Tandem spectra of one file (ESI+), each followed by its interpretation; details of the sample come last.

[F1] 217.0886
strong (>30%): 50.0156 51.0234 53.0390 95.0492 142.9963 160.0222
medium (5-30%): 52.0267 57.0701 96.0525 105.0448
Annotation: Small ions: 57.0701 C4H9+, 53.0390 C4H5+, 51.0234 C4H3+. Tentative formulas, best first: C10H17O3S+ (53% of fragment height). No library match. RT 181 s.

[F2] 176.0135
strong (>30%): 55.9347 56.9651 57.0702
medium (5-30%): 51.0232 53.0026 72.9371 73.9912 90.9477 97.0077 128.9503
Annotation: No confident formula. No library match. RT 183 s.

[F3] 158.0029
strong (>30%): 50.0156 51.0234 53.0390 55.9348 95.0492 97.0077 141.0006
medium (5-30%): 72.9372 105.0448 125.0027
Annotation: No confident formula. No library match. RT 179 s.

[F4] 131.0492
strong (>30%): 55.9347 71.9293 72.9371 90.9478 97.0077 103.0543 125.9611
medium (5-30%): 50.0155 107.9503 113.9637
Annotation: Mass differences fit CO to 103.0543. Small ions: 103.0543 C8H7+. No confident formula. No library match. RT 184 s.

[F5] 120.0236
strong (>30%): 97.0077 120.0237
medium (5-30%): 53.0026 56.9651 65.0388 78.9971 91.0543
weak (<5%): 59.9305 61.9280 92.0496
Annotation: No confident formula. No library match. RT 179 s.

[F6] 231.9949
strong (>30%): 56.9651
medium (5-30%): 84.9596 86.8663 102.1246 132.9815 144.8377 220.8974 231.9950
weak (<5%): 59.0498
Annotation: Likely inorganic or metal-containing ion. Estimated probability 0.65. RT 182 s.

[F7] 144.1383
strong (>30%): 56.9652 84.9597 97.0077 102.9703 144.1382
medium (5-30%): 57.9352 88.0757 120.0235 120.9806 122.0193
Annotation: Best ion formula, uncertain: C8H18NO+. The call may need more than this one scan. Much of the strong signal is not assigned to this ion. RT 180 s.

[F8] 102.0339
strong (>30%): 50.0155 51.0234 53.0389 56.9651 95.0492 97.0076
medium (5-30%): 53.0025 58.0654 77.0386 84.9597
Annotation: Small ions: 51.0234 C4H3+. No confident formula. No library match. RT 186 s.

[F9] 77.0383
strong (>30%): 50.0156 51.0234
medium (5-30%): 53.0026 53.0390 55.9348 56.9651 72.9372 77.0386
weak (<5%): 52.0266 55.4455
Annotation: Best ion formula, uncertain: C6H5+. Estimated probability 0.67. RT 180 s.
Peak assignments: m/z 50.0156 C4H2+•; m/z 51.0234 C4H3+ (C2H2 lost); m/z 77.0386 precursor

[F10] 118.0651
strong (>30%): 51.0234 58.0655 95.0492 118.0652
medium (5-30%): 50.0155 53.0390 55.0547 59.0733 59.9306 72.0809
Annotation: The ion is C8H8N+. RT 181 s.

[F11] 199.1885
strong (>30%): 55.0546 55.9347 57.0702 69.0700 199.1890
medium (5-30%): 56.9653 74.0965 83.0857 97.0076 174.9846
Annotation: Small ions: 74.0965 C4H12N+. No confident formula. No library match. RT 179 s.

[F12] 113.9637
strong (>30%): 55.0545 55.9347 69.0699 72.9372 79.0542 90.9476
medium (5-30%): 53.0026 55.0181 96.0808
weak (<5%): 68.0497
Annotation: Reads as iron adduct ion (FeC2H4NO+). Estimated probability 0.93. RT 184 s.

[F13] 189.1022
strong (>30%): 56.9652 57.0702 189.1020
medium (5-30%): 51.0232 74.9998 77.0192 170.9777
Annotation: Best ion formula, uncertain: C11H13N2O+. This scan alone may not settle the call. RT 183 s.

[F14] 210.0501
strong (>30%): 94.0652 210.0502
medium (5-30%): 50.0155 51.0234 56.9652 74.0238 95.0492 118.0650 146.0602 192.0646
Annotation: Small ions: 74.0238 C2H4NO2+, 51.0234 C4H3+. No confident formula. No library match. RT 186 s.

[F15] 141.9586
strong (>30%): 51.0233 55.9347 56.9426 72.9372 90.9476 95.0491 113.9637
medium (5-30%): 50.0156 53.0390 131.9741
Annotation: Reads as iron adduct ion (FeC3H4NO2+). Estimated probability 0.97. RT 185 s.

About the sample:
Species: Homo sapiens
MS platform: Q Exactive
Sample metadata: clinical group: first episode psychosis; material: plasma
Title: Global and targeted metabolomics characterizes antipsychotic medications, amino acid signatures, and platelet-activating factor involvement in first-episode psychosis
